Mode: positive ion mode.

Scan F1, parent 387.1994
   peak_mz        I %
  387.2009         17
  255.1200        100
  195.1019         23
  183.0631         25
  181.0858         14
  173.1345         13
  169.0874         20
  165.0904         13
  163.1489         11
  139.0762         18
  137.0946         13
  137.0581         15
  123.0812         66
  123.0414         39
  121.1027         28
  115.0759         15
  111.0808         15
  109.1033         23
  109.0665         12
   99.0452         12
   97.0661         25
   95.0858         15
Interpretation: By mass alone: 169.0874 C9H13O3+, 163.1489 C12H19+, 121.1027 C9H13+, 99.0452 C5H7O2+, 97.0661 C6H9O+, 95.0858 C7H11+. Eluted at 11.5 min.

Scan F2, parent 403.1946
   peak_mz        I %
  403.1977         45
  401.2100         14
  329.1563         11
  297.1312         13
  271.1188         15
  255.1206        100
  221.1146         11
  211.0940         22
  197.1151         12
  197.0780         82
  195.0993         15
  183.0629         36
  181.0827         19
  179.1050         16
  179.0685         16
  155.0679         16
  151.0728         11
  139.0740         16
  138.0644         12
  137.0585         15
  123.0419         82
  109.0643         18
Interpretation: Best ion formula, uncertain: C17H32NaO9+. Confidence 0.64. Eluted at 13.1 min.
Peaks: 139.0740 C6H12NaO2+; 151.0728 C7H12NaO2+; 155.0679 C6H12NaO3+; 179.0685 C8H12NaO3+; 179.1050 C9H16NaO2+; 183.0629 C7H12NaO4+; 197.1151 C9H18NaO3+; 211.0940 C9H16NaO4+; 221.1146 C11H18NaO3+; 297.1312 C13H22NaO6+; 403.1977 precursor

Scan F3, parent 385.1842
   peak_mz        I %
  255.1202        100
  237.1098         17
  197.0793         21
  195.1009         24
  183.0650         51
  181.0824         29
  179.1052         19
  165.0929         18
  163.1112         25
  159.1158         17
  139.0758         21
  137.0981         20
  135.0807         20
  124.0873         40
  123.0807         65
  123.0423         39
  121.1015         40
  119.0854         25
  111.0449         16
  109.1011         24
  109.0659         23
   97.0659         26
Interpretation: By mass alone: 124.0873 C6H10N3+, 121.1015 C9H13+, 119.0854 C9H11+, 111.0449 C6H7O2+, 109.1011 C8H13+, 109.0659 C7H9O+, 97.0659 C6H9O+. Eluted at 11.6 min.

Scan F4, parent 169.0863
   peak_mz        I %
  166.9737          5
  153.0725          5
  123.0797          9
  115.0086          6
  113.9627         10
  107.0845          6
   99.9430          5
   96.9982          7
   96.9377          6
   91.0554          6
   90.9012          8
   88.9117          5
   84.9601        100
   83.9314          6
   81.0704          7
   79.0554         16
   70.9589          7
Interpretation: By mass alone: 91.0554 C7H7+, 81.0704 C6H9+, 79.0554 C6H7+. Eluted at 13.3 min.

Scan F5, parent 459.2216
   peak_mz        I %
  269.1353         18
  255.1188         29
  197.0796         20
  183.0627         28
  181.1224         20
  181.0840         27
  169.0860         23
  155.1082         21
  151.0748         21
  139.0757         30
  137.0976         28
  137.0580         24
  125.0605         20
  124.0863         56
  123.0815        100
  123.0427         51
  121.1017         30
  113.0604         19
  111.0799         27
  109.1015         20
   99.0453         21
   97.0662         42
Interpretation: By mass alone: 155.1082 C9H15O2+, 137.0976 C9H13O+, 125.0605 C7H9O2+, 121.1017 C9H13+, 113.0604 C6H9O2+, 109.1015 C8H13+, 99.0453 C5H7O2+, 97.0662 C6H9O+. Eluted at 11.4 min.

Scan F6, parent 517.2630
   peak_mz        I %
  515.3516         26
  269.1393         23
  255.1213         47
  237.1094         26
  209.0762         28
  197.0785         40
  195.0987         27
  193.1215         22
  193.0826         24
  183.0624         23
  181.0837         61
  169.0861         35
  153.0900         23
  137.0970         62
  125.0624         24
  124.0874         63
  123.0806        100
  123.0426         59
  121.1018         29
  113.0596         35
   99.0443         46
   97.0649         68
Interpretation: By mass alone: 137.0970 C9H13O+, 124.0874 C6H10N3+, 121.1018 C9H13+. Eluted at 11.0 min.

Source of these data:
Source given for the study: food metagenome
Mass spectrometer: maXis
Preparation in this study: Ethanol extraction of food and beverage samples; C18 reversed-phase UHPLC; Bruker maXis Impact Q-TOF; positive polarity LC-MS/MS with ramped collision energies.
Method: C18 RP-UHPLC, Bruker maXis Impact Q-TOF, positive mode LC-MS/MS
Material: food and beverage
Extract: ethanol
Project: Global Foodomics dataset 3500
Keywords: food
MassIVE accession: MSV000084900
